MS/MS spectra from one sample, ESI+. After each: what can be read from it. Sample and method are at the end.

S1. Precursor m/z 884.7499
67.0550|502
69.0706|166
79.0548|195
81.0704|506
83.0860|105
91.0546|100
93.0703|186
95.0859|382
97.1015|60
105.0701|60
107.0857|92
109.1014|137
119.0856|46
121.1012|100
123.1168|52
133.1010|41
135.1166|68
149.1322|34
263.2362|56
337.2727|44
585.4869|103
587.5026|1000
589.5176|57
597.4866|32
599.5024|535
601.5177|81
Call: Tentative composition C56H100NO6+. The spectrum may be mixed. tR 941 s. Collision energy 40.

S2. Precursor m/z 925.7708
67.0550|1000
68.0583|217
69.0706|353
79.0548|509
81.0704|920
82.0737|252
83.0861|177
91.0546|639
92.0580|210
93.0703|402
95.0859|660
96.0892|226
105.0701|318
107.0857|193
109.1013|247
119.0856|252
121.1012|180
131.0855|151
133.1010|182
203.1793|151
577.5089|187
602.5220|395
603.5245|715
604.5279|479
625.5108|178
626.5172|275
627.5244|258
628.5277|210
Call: Low-mass fragments fit 133.1010 C10H13+, 131.0855 C10H11+, 121.1012 C9H13+, 119.0856 C9H11+, 109.1013 C8H13+, 107.0857 C8H11+, 105.0701 C8H9+, 95.0859 C7H11+, 93.0703 C7H9+, 91.0546 C7H7+, 83.0861 C6H11+, 81.0704 C6H9+, 79.0548 C6H7+, 69.0706 C5H9+, 67.0550 C5H7+. Possible markers: 91.0546 (benzyl or tropylium). No formula scored well. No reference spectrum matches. The spectrum may be mixed. tR 945 s. Collision energy 40.

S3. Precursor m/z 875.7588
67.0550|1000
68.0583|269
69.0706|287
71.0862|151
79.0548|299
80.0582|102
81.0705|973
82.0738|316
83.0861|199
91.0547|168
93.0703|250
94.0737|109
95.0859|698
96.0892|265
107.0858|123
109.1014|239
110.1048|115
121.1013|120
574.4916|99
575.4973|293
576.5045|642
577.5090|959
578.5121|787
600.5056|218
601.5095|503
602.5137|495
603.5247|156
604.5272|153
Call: Low-mass fragments fit 121.1013 C9H13+, 109.1014 C8H13+, 107.0858 C8H11+, 95.0859 C7H11+, 93.0703 C7H9+, 91.0547 C7H7+, 83.0861 C6H11+, 81.0705 C6H9+, 79.0548 C6H7+, 71.0862 C5H11+, 69.0706 C5H9+, 67.0550 C5H7+. Possible markers: 91.0547 (benzyl or tropylium). No formula scored well. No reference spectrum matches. The spectrum may be mixed. tR 949 s. Collision energy 40.

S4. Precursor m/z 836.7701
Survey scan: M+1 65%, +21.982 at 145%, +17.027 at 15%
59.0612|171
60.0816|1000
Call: Tentative composition C52H102NO6+. tR 945 s. Collision energy 40.
Fragment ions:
60.0816: C3H10N+

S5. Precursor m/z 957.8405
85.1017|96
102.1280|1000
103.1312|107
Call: Low-mass fragments fit 102.1280 C6H16N+, 85.1017 C6H13+. No formula scored well. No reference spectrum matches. The spectrum may be mixed. tR 952 s. Collision energy 40.

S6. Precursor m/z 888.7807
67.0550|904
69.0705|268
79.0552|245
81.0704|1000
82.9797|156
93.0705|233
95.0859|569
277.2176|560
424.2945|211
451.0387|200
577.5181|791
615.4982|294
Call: Tentative composition C56H104NO6+. The spectrum may be mixed. tR 947 s. Collision energy 40.

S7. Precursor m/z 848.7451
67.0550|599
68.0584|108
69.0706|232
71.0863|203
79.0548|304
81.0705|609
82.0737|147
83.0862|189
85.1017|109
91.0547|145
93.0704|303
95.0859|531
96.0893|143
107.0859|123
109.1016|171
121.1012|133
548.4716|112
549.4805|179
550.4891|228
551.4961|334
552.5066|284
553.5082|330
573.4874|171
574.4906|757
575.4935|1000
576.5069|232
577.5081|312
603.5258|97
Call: Low-mass fragments fit 121.1012 C9H13+, 109.1016 C8H13+, 107.0859 C8H11+, 95.0859 C7H11+, 93.0704 C7H9+, 91.0547 C7H7+, 85.1017 C6H13+, 83.0862 C6H11+, 81.0705 C6H9+, 79.0548 C6H7+, 71.0863 C5H11+, 69.0706 C5H9+, 67.0550 C5H7+. No formula scored well. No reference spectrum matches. The spectrum may be mixed. tR 951 s. Collision energy 40.

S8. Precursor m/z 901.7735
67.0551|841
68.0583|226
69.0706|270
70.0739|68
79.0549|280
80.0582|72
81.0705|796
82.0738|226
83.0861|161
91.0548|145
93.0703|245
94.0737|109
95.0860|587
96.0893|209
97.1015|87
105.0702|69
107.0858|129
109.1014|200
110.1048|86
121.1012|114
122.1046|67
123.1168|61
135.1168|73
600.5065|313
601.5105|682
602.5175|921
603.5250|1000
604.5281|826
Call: Low-mass fragments fit 135.1168 C10H15+, 123.1168 C9H15+, 121.1012 C9H13+, 109.1014 C8H13+, 107.0858 C8H11+, 105.0702 C8H9+, 97.1015 C7H13+, 95.0860 C7H11+, 93.0703 C7H9+, 91.0548 C7H7+, 83.0861 C6H11+, 81.0705 C6H9+, 79.0549 C6H7+, 69.0706 C5H9+, 67.0551 C5H7+. No formula scored well. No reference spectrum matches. The spectrum may be mixed. tR 951 s. Collision energy 40.

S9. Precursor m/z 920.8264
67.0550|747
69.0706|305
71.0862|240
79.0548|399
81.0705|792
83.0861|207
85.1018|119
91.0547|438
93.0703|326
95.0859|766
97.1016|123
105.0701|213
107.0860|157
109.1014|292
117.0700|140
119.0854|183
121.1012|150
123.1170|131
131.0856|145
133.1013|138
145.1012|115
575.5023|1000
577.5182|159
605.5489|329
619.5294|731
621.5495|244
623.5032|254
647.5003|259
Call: Tentative composition C57H110NO7+. This ion alone may not settle the call. The spectrum may be mixed. tR 943 s. Collision energy 40.
Fragment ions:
67.0550: C5H7+
69.0706: C5H9+
71.0862: C5H11+
79.0548: C6H7+
81.0705: C6H9+
83.0861: C6H11+
85.1018: C6H13+
91.0547: C7H7+
93.0703: C7H9+
95.0859: C7H11+
97.1016: C7H13+
105.0701: C8H9+
107.0860: C8H11+
109.1014: C8H13+
117.0700: C9H9+
119.0854: C9H11+
121.1012: C9H13+
123.1170: C9H15+
131.0856: C10H11+
133.1013: C10H13+
145.1012: C11H13+
575.5023: C37H67O4+
577.5182: C37H69O4+
605.5489: C39H73O4+
619.5294: C39H71O5+
621.5495: C39H73O5+

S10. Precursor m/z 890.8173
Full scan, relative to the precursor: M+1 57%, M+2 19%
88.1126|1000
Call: Tentative composition C56H108NO6+. A better scan would help confirm this. tR 947 s. Collision energy 40.

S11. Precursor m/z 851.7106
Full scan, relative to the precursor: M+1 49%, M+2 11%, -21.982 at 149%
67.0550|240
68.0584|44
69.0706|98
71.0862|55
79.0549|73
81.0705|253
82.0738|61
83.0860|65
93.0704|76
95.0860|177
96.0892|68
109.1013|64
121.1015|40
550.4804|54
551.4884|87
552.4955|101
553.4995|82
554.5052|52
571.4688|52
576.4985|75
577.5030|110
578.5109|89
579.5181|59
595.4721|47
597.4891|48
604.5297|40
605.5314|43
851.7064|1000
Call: Low-mass fragments fit 121.1015 C9H13+, 109.1013 C8H13+, 95.0860 C7H11+, 93.0704 C7H9+, 83.0860 C6H11+, 81.0705 C6H9+, 79.0549 C6H7+, 71.0862 C5H11+, 69.0706 C5H9+, 67.0550 C5H7+. No formula scored well. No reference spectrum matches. tR 949 s. Collision energy 40.

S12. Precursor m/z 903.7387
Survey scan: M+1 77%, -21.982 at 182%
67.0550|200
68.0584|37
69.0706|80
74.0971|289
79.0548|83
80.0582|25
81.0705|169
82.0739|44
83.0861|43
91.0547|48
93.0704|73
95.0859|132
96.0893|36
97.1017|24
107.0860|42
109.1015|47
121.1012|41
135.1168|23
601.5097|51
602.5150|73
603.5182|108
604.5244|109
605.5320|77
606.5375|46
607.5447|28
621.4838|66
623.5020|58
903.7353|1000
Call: Low-mass fragments fit 135.1168 C10H15+, 121.1012 C9H13+, 109.1015 C8H13+, 107.0860 C8H11+, 97.1017 C7H13+, 95.0859 C7H11+, 93.0704 C7H9+, 91.0547 C7H7+, 83.0861 C6H11+, 81.0705 C6H9+, 79.0548 C6H7+, 74.0971 C4H12N+, 69.0706 C5H9+, 67.0550 C5H7+. Possible markers: 91.0547 (benzyl or tropylium). No formula scored well. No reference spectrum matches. tR 953 s. Collision energy 40.

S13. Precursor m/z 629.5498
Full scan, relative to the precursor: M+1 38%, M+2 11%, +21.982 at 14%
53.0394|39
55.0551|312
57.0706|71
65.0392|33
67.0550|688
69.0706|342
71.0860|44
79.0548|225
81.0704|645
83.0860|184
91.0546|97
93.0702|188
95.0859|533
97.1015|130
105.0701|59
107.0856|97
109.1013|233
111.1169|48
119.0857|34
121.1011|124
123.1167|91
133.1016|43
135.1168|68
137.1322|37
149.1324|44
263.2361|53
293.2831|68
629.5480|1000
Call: Tentative composition C41H73O4+. tR 943 s. Collision energy 40.
Fragment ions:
53.0394: C4H5+
55.0551: C4H7+
57.0706: C4H9+
65.0392: C5H5+
67.0550: C5H7+
69.0706: C5H9+
71.0860: C5H11+
79.0548: C6H7+
81.0704: C6H9+
83.0860: C6H11+
91.0546: C7H7+
93.0702: C7H9+
95.0859: C7H11+
97.1015: C7H13+
105.0701: C8H9+
107.0856: C8H11+
109.1013: C8H13+
111.1169: C8H15+
119.0857: C9H11+
121.1011: C9H13+
123.1167: C9H15+
133.1016: C10H13+
135.1168: C10H15+
137.1322: C10H17+
149.1324: C11H17+
293.2831: C20H37O+
629.5480: precursor

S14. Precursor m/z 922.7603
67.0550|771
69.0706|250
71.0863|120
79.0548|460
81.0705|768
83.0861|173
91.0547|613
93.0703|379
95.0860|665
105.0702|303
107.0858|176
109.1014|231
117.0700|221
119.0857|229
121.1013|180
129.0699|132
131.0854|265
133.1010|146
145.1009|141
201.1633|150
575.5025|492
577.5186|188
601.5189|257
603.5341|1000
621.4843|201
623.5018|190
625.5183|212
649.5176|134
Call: Low-mass fragments fit 145.1009 C11H13+, 133.1010 C10H13+, 131.0854 C10H11+, 129.0699 C10H9+, 121.1013 C9H13+, 119.0857 C9H11+, 117.0700 C9H9+, 109.1014 C8H13+, 107.0858 C8H11+, 105.0702 C8H9+, 95.0860 C7H11+, 93.0703 C7H9+, 91.0547 C7H7+, 83.0861 C6H11+, 81.0705 C6H9+, 79.0548 C6H7+, 71.0863 C5H11+, 69.0706 C5H9+, 67.0550 C5H7+. Possible markers: 91.0547 (benzyl or tropylium). No formula scored well. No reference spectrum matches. The spectrum may be mixed. tR 949 s. Collision energy 40.

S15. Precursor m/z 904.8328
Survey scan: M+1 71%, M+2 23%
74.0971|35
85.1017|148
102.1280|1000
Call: Tentative composition C57H110NO6+. tR 945 s. Collision energy 40.
Fragment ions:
85.1017: C6H13+

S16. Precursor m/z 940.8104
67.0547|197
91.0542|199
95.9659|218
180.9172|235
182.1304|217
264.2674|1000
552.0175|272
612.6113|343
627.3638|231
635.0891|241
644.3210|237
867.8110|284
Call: Tentative composition C60H108NO6+. What was isolated is the M+2 isotope of that ion. The spectrum may be mixed. tR 953 s. Collision energy 40.

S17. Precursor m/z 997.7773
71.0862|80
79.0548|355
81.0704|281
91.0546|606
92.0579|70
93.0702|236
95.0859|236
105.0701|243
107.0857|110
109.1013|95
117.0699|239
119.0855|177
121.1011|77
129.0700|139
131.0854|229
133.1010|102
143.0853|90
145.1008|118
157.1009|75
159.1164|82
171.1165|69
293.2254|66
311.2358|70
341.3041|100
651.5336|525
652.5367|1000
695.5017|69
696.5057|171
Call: Low-mass fragments fit 157.1009 C12H13+, 143.0853 C11H11+, 133.1010 C10H13+, 131.0854 C10H11+, 129.0700 C10H9+, 121.1011 C9H13+, 119.0855 C9H11+, 117.0699 C9H9+, 109.1013 C8H13+, 107.0857 C8H11+, 105.0701 C8H9+, 95.0859 C7H11+, 93.0702 C7H9+, 91.0546 C7H7+, 81.0704 C6H9+, 79.0548 C6H7+, 71.0862 C5H11+. Possible markers: 91.0546 (benzyl or tropylium). No formula scored well. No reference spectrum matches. The spectrum may be mixed. tR 943 s. Collision energy 40.

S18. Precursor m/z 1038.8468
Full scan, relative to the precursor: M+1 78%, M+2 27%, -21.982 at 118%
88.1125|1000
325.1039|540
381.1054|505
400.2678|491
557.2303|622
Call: Tentative composition C68H112NO6+. tR 944 s. Collision energy 40.

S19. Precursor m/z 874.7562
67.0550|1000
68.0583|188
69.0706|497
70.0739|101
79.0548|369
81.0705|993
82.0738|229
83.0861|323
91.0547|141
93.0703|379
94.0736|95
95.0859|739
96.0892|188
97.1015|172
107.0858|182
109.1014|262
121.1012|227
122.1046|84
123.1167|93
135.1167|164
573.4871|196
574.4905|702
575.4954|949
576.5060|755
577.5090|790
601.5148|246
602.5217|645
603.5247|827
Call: Low-mass fragments fit 135.1167 C10H15+, 123.1167 C9H15+, 121.1012 C9H13+, 109.1014 C8H13+, 107.0858 C8H11+, 97.1015 C7H13+, 95.0859 C7H11+, 93.0703 C7H9+, 91.0547 C7H7+, 83.0861 C6H11+, 81.0705 C6H9+, 79.0548 C6H7+, 69.0706 C5H9+, 67.0550 C5H7+. No formula scored well. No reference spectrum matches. The spectrum may be mixed. tR 947 s. Collision energy 40.

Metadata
Source: Mus musculus
Acquired on: Thermo Q Exactive Plus Orbitrap
Study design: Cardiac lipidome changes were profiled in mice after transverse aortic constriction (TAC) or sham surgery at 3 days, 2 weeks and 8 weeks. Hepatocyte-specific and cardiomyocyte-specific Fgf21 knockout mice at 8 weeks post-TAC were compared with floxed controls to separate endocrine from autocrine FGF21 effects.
Genotype: Fgf21 floxed control (wild type)
Time: 2 weeks post-surgery
Treatment: sham surgery (control)
Material: heart
Method: positive ion mode, reversed phase C18
Data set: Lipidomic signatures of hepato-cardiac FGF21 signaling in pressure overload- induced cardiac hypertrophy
